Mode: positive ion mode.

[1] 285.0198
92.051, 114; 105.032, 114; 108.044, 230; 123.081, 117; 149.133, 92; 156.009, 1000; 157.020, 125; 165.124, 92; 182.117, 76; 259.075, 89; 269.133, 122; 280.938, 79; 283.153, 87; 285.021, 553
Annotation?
Tentatively Sulfachloropyridazine, Nc1ccc(S(=O)(=O)Nc2ccc(Cl)nn2)cc1 (C10H9ClN4O2S, [M+H]+). Class: Benzene and substituted derivatives. (p = 0.56). Observed at 2.5 min.
Annotated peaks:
  285.021 = C10H10ClN4O2S+ precursor
  108.044 = C6H6NO+
  92.051 = C6H6N+
Structure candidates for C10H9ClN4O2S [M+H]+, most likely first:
  Sulfachloropyridazine, Nc1ccc(S(=O)(=O)Nc2ccc(Cl)nn2)cc1 56%
  Sulfaclozine, Nc1ccc(S(=O)(=O)Nc2cncc(Cl)n2)cc1 36%
  something else 8%

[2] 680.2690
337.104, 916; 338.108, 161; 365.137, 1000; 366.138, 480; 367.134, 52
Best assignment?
Tentative formulas, best first: C29H47NO15P+ (82% of fragment height). Observed at 2.5 min.

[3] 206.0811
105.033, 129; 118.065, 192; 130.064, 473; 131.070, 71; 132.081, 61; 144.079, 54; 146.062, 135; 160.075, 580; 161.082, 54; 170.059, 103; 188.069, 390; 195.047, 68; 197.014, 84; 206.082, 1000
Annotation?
Composition C11H12NO3+; not identified further. A better scan would help confirm this. (p = 0.96). Observed at 2.5 min.
Annotated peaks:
  206.082 = C11H12NO3+ precursor
  160.075 = C10H10NO+
  132.081 = C9H10N+
  130.064 = C9H8N+
  118.065 = C8H8N+
  105.033 = C7H5O+
Structure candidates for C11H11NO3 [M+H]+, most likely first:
  Indolelactic acid, O=C(O)C(O)Cc1c[nH]c2ccccc12 40%
  3-Indolehydracrylic acid, O=C(O)CC(O)c1c[nH]c2ccccc12 3%
  something else 57%

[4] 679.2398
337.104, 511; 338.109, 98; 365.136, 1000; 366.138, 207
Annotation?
Tentative composition C35H35N8O5S+. A better scan would help confirm this. (p = 0.50). Observed at 2.6 min.
Structure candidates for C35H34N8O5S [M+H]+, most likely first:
  [C-]#[N+]C(=Cc1cc2c(s1)-c1ccc(N(C)CCOC(=O)NCc3ccc(COc4nc(N)nc5nc[nH]c45)cc3)cc1C2(C)C)C(=O)OC 16%
  COC(=O)C(C#N)=Cc1cc2c(s1)-c1ccc(N(C)CCOC(=O)NCc3ccc(COc4nc(N)nc5nc[nH]c45)cc3)cc1C2(C)C 7%
  something else 77%

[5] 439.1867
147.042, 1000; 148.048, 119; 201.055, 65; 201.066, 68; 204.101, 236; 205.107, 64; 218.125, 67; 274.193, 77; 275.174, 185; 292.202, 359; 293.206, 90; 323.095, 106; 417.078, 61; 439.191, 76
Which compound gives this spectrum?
Tentative composition C24H27N2O6+. A better scan would help confirm this. Observed at 2.7 min.

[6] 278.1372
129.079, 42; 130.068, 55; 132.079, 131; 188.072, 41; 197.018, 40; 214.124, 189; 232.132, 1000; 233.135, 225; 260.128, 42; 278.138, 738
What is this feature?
Tentative composition C15H20NO4+. (p = 0.57). Observed at 2.7 min.
Annotated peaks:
  278.138 = C15H20NO4+ precursor
  260.128 = C15H18NO3+
  232.132 = C14H18NO2+
  214.124 = C14H16NO+
  188.072 = C11H10NO2+

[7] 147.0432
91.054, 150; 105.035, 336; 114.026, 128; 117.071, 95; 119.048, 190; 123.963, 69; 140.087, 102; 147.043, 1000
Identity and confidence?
Tentative composition C9H7O2+. May be an in-source fragment. Observed at 2.8 min.

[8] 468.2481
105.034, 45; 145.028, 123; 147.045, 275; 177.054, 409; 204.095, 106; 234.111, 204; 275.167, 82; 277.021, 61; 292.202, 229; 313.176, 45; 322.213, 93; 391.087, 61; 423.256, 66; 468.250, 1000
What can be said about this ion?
Tentatively COc1cc(C=CC(=O)N(CCCN)CCCCNC(=O)C=Cc2ccc(O)cc2)ccc1O or a related isomer (C26H33N3O5, [M+H]+). (p = 0.51). Observed at 2.8 min.
Annotated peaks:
  468.250 = C26H34N3O5+ precursor
  322.213 = C17H28N3O3+
  313.176 = C15H25N2O5+
  292.202 = C16H26N3O2+
  234.111 = C13H16NO3+
  177.054 = C10H9O3+
  147.045 = C9H7O2+
  145.028 = C9H5O2+
  105.034 = C7H5O+
Structure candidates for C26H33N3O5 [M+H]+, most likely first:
  COc1cc(C=CC(=O)NCCCNCCCCNC(=O)C=Cc2ccc(O)cc2)ccc1O 30%
  COc1cc(C=CC(=O)N(CCCN)CCCCNC(=O)C=Cc2ccc(O)cc2)ccc1O 12%
  COc1cc(C=CC(=O)NCCCN(CCCCN)C(=O)C=Cc2ccc(O)cc2)ccc1O 9%
  COc1cc(C=CC(=O)N(CCCCN)CCCNC(=O)C=Cc2ccc(O)cc2)ccc1O 7%
  COc1cc(C=CC(=O)NCCCCNCCCNC(=O)C=Cc2ccc(O)cc2)ccc1O 6%
  something else 36%

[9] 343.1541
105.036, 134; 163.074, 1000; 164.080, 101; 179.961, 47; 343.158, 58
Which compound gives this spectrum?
Tentatively Di(propylene glycol) dibenzoate, CC(COCC(C)OC(=O)c1ccccc1)OC(=O)c1ccccc1 or a related isomer (C20H22O5, [M+H]+). A better scan would help confirm this. (p = 0.65). Observed at 3.2 min.
Annotated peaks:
  343.158 = C20H23O5+ precursor
  163.074 = C10H11O2+
Structure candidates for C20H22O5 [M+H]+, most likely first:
  Di(propylene glycol) dibenzoate, CC(COCC(C)OC(=O)c1ccccc1)OC(=O)c1ccccc1 32%
  2-(2-benzoyloxypropoxy)propyl benzoate, CC(COC(=O)c1ccccc1)OCC(C)OC(=O)c1ccccc1 4%
  3-(3-benzoyloxypropoxy)propyl benzoate, O=C(OCCCOCCCOC(=O)c1ccccc1)c1ccccc1 3%
  something else 61%

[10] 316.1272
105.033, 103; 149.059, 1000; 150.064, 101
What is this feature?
Tentative composition C18H19O5+. The selected precursor is its M+1 isotope peak. (p = 0.63). Observed at 3.2 min.

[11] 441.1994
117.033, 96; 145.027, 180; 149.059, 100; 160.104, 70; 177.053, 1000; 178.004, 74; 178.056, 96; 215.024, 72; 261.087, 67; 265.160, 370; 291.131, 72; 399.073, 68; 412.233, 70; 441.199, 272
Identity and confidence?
Tentatively Diferuloyl putrescine, COc1cc(C=CC(=O)NCCCCNC(=O)C=Cc2ccc(O)c(OC)c2)ccc1O or a related isomer (C24H28N2O6, [M+H]+). (p = 0.64). Observed at 3.3 min.
Annotated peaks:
  441.199 = C24H29N2O6+ precursor
  265.160 = C19H21O+
  261.087 = C13H13N2O4+
  177.053 = C10H9O3+
  149.059 = C9H9O2+
  117.033 = C8H5O+
Structure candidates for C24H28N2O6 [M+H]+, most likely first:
  Diferuloyl putrescine, COc1cc(C=CC(=O)NCCCCNC(=O)C=Cc2ccc(O)c(OC)c2)ccc1O 38%
  COc1ccc(C=CC(=O)NCCCCNC(=O)C=Cc2ccc(OC)c(O)c2)cc1O 5%
  something else 57%

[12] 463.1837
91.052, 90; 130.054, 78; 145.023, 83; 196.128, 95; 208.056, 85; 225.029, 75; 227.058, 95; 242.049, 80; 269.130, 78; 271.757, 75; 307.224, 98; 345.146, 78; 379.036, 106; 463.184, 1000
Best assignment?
Tentative composition C24H28N2NaO6+. A better scan would help confirm this. Observed at 3.4 min.

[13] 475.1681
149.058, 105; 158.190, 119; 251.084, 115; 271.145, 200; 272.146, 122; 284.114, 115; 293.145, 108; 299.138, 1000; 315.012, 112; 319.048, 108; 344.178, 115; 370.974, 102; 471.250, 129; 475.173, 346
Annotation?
Neutral losses: C6H8O6 to 299.138. Fragments with one fitting formula: 158.190 C10H24N+. Observed at 3.4 min.

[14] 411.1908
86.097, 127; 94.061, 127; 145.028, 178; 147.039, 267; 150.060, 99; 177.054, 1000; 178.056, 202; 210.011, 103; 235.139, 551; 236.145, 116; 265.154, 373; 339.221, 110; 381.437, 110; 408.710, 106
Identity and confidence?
Ion C23H27N2O5+, likely [M+H]+ of C23H26N2O5; structure open. Class: Cinnamic acids and derivatives. (p = 0.86). Observed at 3.4 min.
Annotated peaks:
  265.154 = C14H21N2O3+
  177.054 = C10H9O3+
  147.039 = C4H7N2O4+
  145.028 = C9H5O2+
  86.097 = C5H12N+
Structure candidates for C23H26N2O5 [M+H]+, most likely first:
  COc1cc(C=CC(=O)NCCCCNC(=O)C=Cc2ccc(O)cc2)ccc1O 41%
  Coumaroyl feruloylputrescine, COc1cc(C=CC(=O)N(CCCCN)C(=O)C=Cc2ccc(O)cc2)ccc1O 3%
  something else 56%

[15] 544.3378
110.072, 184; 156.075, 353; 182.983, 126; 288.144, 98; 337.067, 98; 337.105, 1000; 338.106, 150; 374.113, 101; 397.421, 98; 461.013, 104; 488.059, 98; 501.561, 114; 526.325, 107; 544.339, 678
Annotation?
Tentative composition C30H46N3O6+. A better scan would help confirm this. Some main peaks are unassigned, so the spectrum may be mixed. Observed at 3.4 min.

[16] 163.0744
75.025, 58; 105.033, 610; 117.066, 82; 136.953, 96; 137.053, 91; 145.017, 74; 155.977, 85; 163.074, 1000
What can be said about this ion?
Tentative composition C10H11O2+. A better scan would help confirm this. (p = 0.50). Observed at 3.6 min.
Annotated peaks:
  163.074 = C10H11O2+ precursor
  105.033 = C7H5O+
Structure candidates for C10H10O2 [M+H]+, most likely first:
  Allyl benzoate, C=CCOC(=O)c1ccccc1 22%
  Benzoylacetone, CC(=O)CC(=O)c1ccccc1 8%
  something else 70%

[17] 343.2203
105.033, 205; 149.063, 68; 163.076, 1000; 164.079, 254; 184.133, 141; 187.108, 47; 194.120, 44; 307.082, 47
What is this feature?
Tentative composition C17H31N2O5+. A better scan would help confirm this. (p = 0.59). Observed at 3.6 min.
Annotated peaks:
  187.108 = C8H15N2O3+
  184.133 = C10H18NO2+
  163.076 = C10H11O2+
  105.033 = C7H5O+

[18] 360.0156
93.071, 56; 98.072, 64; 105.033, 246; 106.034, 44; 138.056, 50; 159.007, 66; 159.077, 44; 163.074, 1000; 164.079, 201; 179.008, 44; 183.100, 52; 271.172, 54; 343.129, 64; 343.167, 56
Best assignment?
Fragments with one fitting formula: 93.071 C7H9+. Observed at 3.6 min.

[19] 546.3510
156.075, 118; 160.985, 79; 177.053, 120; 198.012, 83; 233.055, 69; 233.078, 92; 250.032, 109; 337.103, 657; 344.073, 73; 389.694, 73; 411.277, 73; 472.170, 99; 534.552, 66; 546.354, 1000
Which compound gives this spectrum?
Tentative composition C30H48N3O6+. A better scan would help confirm this. Observed at 3.7 min.

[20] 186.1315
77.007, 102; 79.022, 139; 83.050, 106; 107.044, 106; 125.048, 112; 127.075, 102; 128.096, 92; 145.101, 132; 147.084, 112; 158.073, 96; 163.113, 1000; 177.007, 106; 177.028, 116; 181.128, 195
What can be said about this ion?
Not annotated. Observed at 3.8 min.

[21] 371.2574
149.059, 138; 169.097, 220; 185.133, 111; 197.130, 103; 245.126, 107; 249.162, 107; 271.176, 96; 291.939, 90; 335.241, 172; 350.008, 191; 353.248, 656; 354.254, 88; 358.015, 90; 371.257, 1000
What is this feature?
Tentative composition C24H35O3+. Observed at 3.8 min.

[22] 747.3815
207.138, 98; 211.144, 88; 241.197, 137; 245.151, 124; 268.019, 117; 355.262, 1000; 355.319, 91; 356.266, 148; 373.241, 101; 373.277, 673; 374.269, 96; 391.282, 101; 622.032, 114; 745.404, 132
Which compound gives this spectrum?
Ion C36H59O16+, likely [M+H]+ of C36H58O16; structure open. Observed at 3.9 min.

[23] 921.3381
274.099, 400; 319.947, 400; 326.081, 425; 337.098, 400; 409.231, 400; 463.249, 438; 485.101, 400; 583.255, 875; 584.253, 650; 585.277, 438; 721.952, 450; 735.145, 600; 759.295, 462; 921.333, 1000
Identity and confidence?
Tentative composition C42H58NaO21+. A better scan would help confirm this. (p = 0.75). Observed at 3.9 min.

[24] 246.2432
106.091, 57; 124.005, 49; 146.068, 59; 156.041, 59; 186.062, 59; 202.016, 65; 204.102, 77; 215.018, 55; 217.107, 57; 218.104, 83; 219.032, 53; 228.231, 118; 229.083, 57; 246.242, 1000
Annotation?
Composition C14H32NO2+; not identified further. Observed at 3.9 min.

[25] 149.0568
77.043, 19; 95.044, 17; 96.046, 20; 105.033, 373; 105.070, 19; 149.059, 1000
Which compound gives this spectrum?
Fragments with one fitting formula: 96.046 C5H6NO+. Observed at 3.9 min.

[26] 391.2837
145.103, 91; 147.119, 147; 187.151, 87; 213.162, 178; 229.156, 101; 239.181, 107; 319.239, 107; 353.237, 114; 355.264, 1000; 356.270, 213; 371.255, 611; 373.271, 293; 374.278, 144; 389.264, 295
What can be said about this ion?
Composition C24H39O4+; not identified further. A better scan would help confirm this. Observed at 3.9 min.

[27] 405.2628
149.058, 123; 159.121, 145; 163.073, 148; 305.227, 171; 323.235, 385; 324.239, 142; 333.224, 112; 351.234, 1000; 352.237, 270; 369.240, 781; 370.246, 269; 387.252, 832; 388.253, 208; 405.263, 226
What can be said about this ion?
Tentatively 3alpha-Hydroxy-1,7-dioxo-5beta-cholan-24-oic Acid, CC(CCC(=O)O)C1CCC2C3C(=O)CC4CC(O)CC(=O)C4(C)C3CCC12C or a related isomer (C24H36O5, [M+H]+). Class: Steroids and steroid derivatives. (p = 0.50). Observed at 4.0 min.
Annotated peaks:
  405.263 = C24H37O5+ precursor
  387.252 = C24H35O4+
  369.240 = C24H33O3+
  351.234 = C24H31O2+
  333.224 = C24H29O+
  323.235 = C23H31O+
  305.227 = C23H29+
Structure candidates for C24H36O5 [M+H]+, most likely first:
  2beta,3beta-Dihydroxy-6-oxo-5alpha-chol-7-en-24-oic acid, CC(CCC(=O)O)C1CCC2C3=CC(=O)C4CC(O)C(O)CC4(C)C3CCC21C 9%
  3alpha-Hydroxy-1,7-dioxo-5beta-cholan-24-oic Acid, CC(CCC(=O)O)C1CCC2C3C(=O)CC4CC(O)CC(=O)C4(C)C3CCC12C 8%
  CC(CCC(=O)O)C1CCC2C3C(=CC(=O)C12C)C1(C)CCC(O)CC1CC3O 4%
  3a-7,12-diketo-cholanic-acid, CC(CCC(=O)O)C1CCC2C3C(=O)CC4CC(O)CCC4(C)C3CC(=O)C12C 4%
  something else 75%

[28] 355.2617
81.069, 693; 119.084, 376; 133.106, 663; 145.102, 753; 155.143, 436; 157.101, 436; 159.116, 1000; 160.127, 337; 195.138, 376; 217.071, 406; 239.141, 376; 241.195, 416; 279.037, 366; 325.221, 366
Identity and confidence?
Composition C24H35O2+; not identified further. A better scan would help confirm this. Observed at 4.0 min.

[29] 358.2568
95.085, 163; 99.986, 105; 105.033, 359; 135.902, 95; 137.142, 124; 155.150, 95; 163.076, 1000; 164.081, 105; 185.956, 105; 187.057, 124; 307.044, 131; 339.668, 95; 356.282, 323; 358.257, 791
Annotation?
Tentative composition C19H36NO5+. A better scan would help confirm this. (p = 0.60). Observed at 4.1 min.
Annotated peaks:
  358.257 = C19H36NO5+ precursor
  163.076 = C10H11O2+
  105.033 = C7H5O+
  95.085 = C7H11+

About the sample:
Organism: Homo sapiens
Instrument: impact
Clinical group: healthy
Material: feces
Method: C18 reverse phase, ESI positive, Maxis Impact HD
Extract: ethanol-water (9:1)
Time: day 12
Data set: Malawi Legume Study
